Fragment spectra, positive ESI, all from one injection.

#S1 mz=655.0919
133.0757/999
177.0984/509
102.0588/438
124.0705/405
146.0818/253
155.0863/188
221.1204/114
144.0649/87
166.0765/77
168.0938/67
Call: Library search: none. No confident formula. Low-mass fragments fit 155.0863 C12H11+, 146.0818 C6H12NO3+, 144.0649 C6H10NO3+, 133.0757 C8H9N2+. Retention 359 s.

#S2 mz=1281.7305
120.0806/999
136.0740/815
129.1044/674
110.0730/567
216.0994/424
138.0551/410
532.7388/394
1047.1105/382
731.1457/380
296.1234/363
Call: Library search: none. No confident formula. Low-mass fragments fit 138.0551 C7H8NO2+, 120.0806 C8H10N+. Retention 420 s.

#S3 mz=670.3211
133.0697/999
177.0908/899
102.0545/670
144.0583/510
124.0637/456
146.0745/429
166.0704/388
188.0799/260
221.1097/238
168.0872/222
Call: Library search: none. No confident formula. Low-mass fragments fit 102.0545 C4H8NO2+. Retention 392 s.

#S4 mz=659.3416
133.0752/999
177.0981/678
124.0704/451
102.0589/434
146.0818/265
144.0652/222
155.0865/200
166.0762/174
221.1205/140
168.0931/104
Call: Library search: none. No confident formula. Low-mass fragments fit 146.0818 C6H12NO3+, 144.0652 C6H10NO3+, 133.0752 C8H9N2+. Retention 360 s.

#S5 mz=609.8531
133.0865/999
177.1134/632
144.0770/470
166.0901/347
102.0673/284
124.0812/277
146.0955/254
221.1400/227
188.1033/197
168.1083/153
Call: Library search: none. No confident formula. Low-mass fragments fit 146.0955 C10H12N+, 133.0865 C6H13O3+. Retention 354 s.

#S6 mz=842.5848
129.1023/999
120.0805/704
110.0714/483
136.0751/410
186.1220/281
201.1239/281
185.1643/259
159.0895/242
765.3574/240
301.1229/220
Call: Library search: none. No confident formula. Low-mass fragments fit 120.0805 C8H10N+. Retention 414 s.

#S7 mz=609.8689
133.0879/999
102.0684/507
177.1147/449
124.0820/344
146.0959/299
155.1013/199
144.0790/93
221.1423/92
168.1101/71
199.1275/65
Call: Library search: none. No confident formula. Low-mass fragments fit 146.0959 C10H12N+. Retention 355 s.

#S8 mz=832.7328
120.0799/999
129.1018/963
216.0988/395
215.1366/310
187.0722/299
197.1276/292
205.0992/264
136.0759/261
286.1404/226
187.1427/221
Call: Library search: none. No confident formula. Low-mass fragments fit 136.0759 C8H10NO+, 120.0799 C8H10N+. Retention 412 s.

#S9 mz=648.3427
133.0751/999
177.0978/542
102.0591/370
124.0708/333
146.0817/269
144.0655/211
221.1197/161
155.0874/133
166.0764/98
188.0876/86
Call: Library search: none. No confident formula. Low-mass fragments fit 146.0817 C6H12NO3+, 144.0655 C6H10NO3+, 133.0751 C8H9N2+. Retention 360 s.

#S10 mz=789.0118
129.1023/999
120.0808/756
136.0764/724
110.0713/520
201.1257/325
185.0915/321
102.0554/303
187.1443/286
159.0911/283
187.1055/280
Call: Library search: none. No confident formula. Low-mass fragments fit 159.0911 C10H11N2+, 136.0764 C8H10NO+, 120.0808 C8H10N+, 102.0554 C4H8NO2+. Retention 415 s.

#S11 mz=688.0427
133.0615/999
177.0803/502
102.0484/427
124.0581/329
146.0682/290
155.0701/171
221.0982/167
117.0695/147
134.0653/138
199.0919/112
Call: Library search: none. No confident formula. Low-mass fragments fit 117.0695 C9H9+. Retention 365 s.

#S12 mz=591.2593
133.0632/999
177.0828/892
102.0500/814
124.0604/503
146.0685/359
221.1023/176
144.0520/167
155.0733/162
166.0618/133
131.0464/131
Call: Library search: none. No confident formula. Retention 389 s.

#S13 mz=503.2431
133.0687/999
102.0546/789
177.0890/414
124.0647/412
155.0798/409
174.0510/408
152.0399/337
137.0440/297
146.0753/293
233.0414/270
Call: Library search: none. No confident formula. Low-mass fragments fit 102.0546 C4H8NO2+. Retention 391 s.

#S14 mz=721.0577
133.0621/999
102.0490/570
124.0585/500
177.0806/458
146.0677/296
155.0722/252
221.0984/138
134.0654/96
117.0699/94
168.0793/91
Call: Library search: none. No confident formula. Low-mass fragments fit 117.0699 C9H9+. Retention 368 s.

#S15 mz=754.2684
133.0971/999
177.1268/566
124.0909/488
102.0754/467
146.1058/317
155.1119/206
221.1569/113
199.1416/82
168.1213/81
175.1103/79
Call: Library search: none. No confident formula. Retention 369 s.

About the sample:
Sample origin: Homo sapiens
MS platform: maXis
Sample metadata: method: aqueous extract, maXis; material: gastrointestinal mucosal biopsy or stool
Data set: Human dataset
Accession: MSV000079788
